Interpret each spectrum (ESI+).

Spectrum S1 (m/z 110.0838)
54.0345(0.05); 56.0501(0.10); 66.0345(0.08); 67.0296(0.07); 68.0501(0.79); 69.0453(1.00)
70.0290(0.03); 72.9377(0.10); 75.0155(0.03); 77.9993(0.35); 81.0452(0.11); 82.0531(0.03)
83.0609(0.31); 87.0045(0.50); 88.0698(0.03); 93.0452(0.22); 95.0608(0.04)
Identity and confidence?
Low-mass fragments fit 83.0609 C4H7N2+, 81.0452 C4H5N2+, 69.0453 C3H5N2+, 68.0501 C4H6N+, 67.0296 C3H3N2+, 66.0345 C4H4N+, 56.0501 C3H6N+, 54.0345 C3H4N+. Elutes at 17.1 min.

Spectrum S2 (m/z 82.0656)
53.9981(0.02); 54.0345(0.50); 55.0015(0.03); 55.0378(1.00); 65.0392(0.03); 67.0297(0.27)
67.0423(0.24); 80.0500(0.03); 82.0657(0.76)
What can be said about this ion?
Ion C5H8N+, likely [M+H]+ of C5H7N; structure open. Elutes at 17.2 min.

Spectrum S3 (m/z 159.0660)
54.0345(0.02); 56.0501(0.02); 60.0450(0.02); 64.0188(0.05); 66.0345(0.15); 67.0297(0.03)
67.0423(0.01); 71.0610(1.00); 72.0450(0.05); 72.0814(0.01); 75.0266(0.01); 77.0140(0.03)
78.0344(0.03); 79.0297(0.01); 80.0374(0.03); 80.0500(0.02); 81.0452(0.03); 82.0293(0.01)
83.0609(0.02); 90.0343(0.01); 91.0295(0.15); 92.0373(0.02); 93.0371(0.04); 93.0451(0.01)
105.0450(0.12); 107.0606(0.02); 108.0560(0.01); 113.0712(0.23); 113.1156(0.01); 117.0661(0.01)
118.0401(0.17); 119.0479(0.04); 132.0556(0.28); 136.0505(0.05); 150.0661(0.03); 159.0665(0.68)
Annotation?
Ion C8H7N4+, likely [M+H]+ of C8H6N4; structure open. Elutes at 17.7 min.

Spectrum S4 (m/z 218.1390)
54.0345(0.26) C3H4N+ loss of C8H12N4; 56.0501(0.16) C3H6N+ loss of C8H10N4; 67.0297(0.19) C3H3N2+ loss of C8H13N3; 68.0501(0.25) C4H6N+ loss of C7H10N4; 80.0500(0.18) C5H6N+ loss of C6H10N4; 81.0453(0.70) C4H5N2+ loss of C7H11N3
83.0608(0.22) C4H7N2+ loss of C7H9N3; 93.0451(0.29) C5H5N2+ loss of C6H11N3; 95.0608(0.39) C5H7N2+ loss of C6H9N3; 97.0765(0.20) C5H9N2+ loss of C6H7N3; 107.0606(0.21) C6H7N2+ loss of C5H9N3; 108.0559(0.31) C5H6N3+ loss of C6H10N2
109.0763(0.23) C6H9N2+ loss of C5H7N3; 110.0715(0.20) C5H8N3+ loss of C6H8N2; 120.0558(0.28) C6H6N3+ loss of C5H10N2; 121.0636(0.20) C6H7N3+•; 121.0763(0.12) C7H9N2+ loss of C4H7N3; 122.0714(0.74) C6H8N3+ loss of C5H8N2
132.0556(0.18) C7H6N3+ loss of C4H10N2; 134.0713(0.39) C7H8N3+ loss of C4H8N2; 135.0665(0.41) C6H7N4+ loss of C5H9N; 136.0869(0.33) C7H10N3+ loss of C4H6N2; 148.0868(0.16) C8H10N3+ loss of C3H6N2; 149.0821(0.33) C7H9N4+ loss of C4H7N
150.0661(0.13); 159.0666(0.22) C8H7N4+ loss of C3H9N; 160.0868(0.13) C9H10N3+ loss of C2H6N2; 161.0821(0.32) C8H9N4+ loss of C3H7N; 163.0977(0.20) C8H11N4+ loss of C3H5N; 175.0977(0.15) C9H11N4+ loss of C2H5N
176.0929(0.60) C8H10N5+ loss of C3H6; 177.0769(0.19); 177.1133(0.24); 180.0766(1.00); 201.1134(0.13) C11H13N4+ loss of NH3; 218.1400(0.70) precursor
What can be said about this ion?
Ion formula C11H16N5+; adduct and structure open. Another ion of the same compound would help confirm this. Estimated probability 0.94. Elutes at 17.7 min.

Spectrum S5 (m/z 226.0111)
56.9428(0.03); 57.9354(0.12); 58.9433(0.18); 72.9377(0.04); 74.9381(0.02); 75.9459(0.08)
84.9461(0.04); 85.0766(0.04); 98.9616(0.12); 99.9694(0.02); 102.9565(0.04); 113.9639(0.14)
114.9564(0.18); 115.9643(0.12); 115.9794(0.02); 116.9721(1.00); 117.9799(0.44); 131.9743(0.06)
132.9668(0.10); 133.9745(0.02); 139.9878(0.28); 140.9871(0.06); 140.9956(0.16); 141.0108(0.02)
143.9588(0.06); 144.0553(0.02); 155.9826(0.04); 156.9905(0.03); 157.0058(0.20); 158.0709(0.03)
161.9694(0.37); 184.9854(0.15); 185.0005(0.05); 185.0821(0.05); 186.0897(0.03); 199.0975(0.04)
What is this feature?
Reads as inorganic or metal-containing ion. Estimated probability 0.80. Elutes at 17.9 min.

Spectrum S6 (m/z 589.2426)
215.9923(0.01); 372.1499(0.01) C26H18N3+; 384.1502(0.01) C27H18N3+; 386.1647(0.01) C27H20N3+; 397.1439(0.03) C26H21O4+ loss of C9H12N4O; 398.1527(0.02)
399.1586(0.03); 401.1760(0.01); 411.1600(0.07); 412.1673(0.06) C25H22N3O3+ loss of C10H11NO2; 413.1756(0.06); 415.1912(0.02)
425.1753(0.05) C28H25O4+ loss of C7H8N4O; 426.1829(0.04) C26H24N3O3+ loss of C9H9NO2; 427.1912(0.21); 428.1993(0.06); 429.2065(0.03) C28H29O4+ loss of C7H4N4O; 431.2228(0.01)
439.1912(0.01); 440.1991(0.01) C27H26N3O3+ loss of C8H7NO2; 441.2069(0.11); 442.2146(0.19) C27H28N3O3+ loss of C8H5NO2; 443.2223(0.09); 455.1874(0.02)
455.2215(0.02); 456.1942(0.01) C27H26N3O4+ loss of C8H7NO; 456.2299(0.03); 457.2019(0.06); 457.2379(0.07); 470.2094(0.02) C28H28N3O4+ loss of C7H5NO
471.2162(0.02); 485.2329(0.10); 501.2290(0.01) C32H29N4O2+ loss of C3H4O3; 529.2231(0.18) C33H29N4O3+ loss of C2H4O2; 530.2306(0.05) C33H30N4O3+•; 589.2441(1.00) precursor
Identity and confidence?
Best ion formula, uncertain: C35H33N4O5+. Another ion of the same compound would help confirm this. Estimated probability 0.59. Elutes at 18.0 min.

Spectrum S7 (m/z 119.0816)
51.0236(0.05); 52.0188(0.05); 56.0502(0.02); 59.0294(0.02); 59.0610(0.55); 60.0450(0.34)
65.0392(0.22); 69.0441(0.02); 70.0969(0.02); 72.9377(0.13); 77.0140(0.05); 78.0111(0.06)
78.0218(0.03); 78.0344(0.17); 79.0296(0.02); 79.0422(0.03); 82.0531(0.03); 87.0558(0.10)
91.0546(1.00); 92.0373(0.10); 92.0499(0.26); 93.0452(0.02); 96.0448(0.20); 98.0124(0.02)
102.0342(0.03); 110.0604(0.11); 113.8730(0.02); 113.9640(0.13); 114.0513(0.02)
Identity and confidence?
Best ion formula, uncertain: C4H11N2O2+. The call may need more than this one scan. Elutes at 18.1 min.

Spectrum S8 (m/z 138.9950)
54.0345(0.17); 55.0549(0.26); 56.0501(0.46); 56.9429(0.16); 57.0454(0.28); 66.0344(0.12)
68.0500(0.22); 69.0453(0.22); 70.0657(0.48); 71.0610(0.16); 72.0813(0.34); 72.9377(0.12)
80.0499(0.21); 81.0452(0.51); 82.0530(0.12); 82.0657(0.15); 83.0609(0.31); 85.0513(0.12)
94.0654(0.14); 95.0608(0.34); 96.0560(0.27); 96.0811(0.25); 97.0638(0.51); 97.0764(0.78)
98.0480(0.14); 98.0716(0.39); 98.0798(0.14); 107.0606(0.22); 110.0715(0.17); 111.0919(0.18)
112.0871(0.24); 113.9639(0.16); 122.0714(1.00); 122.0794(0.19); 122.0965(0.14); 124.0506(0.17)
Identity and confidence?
Unknown. Elutes at 18.1 min.

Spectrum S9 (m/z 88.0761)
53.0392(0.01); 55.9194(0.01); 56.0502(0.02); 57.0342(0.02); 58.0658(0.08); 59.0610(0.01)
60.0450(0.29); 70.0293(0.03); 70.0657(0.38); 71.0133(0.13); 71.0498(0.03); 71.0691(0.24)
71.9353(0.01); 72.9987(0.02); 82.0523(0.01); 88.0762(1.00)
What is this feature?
Neutral losses: H2O to 70.0657, C2H4 to 60.0450, CH2O to 58.0658. Low-mass fragments fit 71.0498 C4H7O+, 70.0657 C4H8N+, 60.0450 C2H6NO+, 58.0658 C3H8N+, 56.0502 C3H6N+. Elutes at 18.2 min.

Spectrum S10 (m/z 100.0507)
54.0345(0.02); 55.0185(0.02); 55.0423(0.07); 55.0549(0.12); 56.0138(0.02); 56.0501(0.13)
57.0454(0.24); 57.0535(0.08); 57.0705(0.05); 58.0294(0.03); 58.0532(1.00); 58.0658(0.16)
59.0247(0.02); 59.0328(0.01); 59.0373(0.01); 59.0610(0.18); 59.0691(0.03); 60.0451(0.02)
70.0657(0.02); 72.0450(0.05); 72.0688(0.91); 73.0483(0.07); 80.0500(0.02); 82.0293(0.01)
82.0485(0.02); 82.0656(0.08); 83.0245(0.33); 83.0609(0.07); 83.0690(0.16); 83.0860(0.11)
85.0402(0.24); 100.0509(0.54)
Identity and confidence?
Neutral losses: NH3 to 83.0245, HNCO to 57.0454. Low-mass fragments fit 85.0402 C3H5N2O+, 83.0245 C3H3N2O+, 72.0450 C3H6NO+, 57.0454 C2H5N2+, 56.0501 C3H6N+, 55.0549 C4H7+. Elutes at 18.5 min.

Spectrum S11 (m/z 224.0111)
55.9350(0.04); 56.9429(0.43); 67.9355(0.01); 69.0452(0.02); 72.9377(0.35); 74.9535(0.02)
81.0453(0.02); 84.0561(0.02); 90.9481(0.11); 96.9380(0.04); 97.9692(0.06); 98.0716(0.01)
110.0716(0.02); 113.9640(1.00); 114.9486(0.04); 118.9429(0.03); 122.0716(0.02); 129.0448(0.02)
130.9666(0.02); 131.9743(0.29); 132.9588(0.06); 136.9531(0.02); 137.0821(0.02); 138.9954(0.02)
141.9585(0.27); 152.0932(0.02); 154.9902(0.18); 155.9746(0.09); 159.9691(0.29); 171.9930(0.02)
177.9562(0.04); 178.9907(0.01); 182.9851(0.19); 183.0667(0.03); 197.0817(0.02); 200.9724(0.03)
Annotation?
Reads as inorganic or metal-containing ion. Estimated probability 0.80. Elutes at 18.6 min.

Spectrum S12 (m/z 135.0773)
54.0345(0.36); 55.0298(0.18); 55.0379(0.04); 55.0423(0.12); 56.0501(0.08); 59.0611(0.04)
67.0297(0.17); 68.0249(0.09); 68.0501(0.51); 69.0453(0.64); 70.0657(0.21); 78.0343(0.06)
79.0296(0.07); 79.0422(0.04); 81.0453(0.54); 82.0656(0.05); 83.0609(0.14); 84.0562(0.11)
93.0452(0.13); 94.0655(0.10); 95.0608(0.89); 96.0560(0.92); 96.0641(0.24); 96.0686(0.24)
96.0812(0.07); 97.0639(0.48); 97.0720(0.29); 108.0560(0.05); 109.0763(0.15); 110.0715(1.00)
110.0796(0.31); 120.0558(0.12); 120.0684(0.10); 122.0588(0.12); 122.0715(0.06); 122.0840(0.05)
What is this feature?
Neutral losses: 3 H2O to 81.0453. Low-mass fragments fit 84.0562 C3H6N3+, 83.0609 C4H7N2+, 70.0657 C4H8N+, 69.0453 C3H5N2+, 68.0501 C4H6N+, 56.0501 C3H6N+. Elutes at 18.7 min.

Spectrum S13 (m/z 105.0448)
51.0237(0.01); 54.0345(0.06); 55.0185(0.19); 64.0188(1.00) C4H2N+ loss of C2H3N; 78.0344(0.08) C5H4N+ loss of HCN; 96.0448(0.04)
105.0450(0.52) precursor
Identity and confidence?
Best ion formula, uncertain: C6H5N2+. May be an in-source fragment. Estimated probability 0.89. Elutes at 18.8 min.

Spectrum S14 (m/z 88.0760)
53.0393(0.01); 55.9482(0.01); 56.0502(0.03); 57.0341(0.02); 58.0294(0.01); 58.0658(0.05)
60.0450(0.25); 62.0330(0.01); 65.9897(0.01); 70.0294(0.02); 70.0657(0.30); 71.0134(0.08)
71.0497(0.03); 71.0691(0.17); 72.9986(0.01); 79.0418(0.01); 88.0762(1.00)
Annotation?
Neutral losses: H2O to 70.0657, C2H4 to 60.0450, CH2O to 58.0658. Low-mass fragments fit 71.0497 C4H7O+, 70.0657 C4H8N+, 60.0450 C2H6NO+, 58.0658 C3H8N+, 57.0341 C3H5O+, 56.0502 C3H6N+. Elutes at 19.0 min.

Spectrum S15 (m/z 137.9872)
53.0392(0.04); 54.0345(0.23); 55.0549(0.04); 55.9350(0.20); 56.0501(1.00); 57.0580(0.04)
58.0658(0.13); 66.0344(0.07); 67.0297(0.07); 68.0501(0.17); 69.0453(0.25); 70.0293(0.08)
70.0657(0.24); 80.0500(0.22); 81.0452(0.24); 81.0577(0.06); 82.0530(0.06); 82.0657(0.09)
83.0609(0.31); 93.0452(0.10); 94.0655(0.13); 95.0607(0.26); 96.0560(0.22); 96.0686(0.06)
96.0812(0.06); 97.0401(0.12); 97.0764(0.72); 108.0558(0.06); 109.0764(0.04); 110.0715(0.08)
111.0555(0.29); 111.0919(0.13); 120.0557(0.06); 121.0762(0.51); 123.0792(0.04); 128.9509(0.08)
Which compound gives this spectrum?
Not annotated. Elutes at 19.1 min.

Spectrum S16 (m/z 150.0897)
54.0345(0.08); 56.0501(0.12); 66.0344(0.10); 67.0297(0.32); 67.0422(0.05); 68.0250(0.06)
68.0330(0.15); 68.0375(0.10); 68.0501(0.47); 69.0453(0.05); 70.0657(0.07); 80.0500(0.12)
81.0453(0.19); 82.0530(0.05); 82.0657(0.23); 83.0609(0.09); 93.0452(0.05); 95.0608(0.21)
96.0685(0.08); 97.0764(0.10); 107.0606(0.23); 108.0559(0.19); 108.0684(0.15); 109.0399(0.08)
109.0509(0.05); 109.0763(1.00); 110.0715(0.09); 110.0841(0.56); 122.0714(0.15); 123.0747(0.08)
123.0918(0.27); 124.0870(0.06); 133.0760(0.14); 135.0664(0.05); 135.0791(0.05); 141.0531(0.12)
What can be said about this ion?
Low-mass fragments fit 122.0714 C6H8N3+, 110.0715 C5H8N3+, 109.0763 C6H9N2+, 108.0559 C5H6N3+, 107.0606 C6H7N2+, 97.0764 C5H9N2+, 95.0608 C5H7N2+, 93.0452 C5H5N2+, 83.0609 C4H7N2+, 82.0657 C5H8N+, 81.0453 C4H5N2+, 80.0500 C5H6N+, 70.0657 C4H8N+, 68.0501 C4H6N+, 56.0501 C3H6N+, 54.0345 C3H4N+. Elutes at 19.1 min.

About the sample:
Sample origin: Arabidopsis thaliana
Instrument: Q Exactive
Sample: material: leaves; time: 0 h after wounding; setting: ambient light; method: C18 reverse phase, positive ESI, Q Exactive; genotype: wild type (Col); treatment: wounding; extract: methanol-water (1:1)
Data set: Athaliana WT mutant 0-6h positive mode
